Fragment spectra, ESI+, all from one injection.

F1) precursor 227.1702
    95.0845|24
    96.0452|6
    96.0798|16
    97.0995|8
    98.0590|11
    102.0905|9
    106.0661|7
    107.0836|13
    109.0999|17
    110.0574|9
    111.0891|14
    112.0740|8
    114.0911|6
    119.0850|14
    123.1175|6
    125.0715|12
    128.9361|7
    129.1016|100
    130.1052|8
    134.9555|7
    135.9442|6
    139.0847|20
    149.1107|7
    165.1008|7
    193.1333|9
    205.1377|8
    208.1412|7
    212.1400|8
Unassigned. Retention time: 5.6 min.

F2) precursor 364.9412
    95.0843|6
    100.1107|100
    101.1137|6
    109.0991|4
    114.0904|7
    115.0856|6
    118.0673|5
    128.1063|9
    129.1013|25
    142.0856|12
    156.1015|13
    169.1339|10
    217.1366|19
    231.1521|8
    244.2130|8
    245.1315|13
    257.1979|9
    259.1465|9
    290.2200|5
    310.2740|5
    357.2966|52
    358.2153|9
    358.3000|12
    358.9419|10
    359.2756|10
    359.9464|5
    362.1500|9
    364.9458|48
Fragments with one fitting formula: 115.0856 C5H11N2O+, 100.1107 C6H14N+. Retention time: 5.6 min.

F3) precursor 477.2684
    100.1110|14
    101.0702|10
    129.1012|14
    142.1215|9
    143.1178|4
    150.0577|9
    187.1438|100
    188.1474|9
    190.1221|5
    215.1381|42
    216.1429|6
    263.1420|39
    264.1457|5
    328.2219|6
Fragments with one fitting formula: 101.0702 C4H9N2O+, 100.1110 C6H14N+. Retention time: 5.6 min.

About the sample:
Species: Photorhabdus or Xenorhabdus
Mass spectrometer: impact
Preparation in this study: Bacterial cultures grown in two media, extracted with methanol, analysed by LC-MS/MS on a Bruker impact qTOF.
Material: bacterial culture extract
Method: Bruker impact qTOF LC-MS/MS
Extract: methanol
Dataset: PhotoXeno Thai screen
Accession: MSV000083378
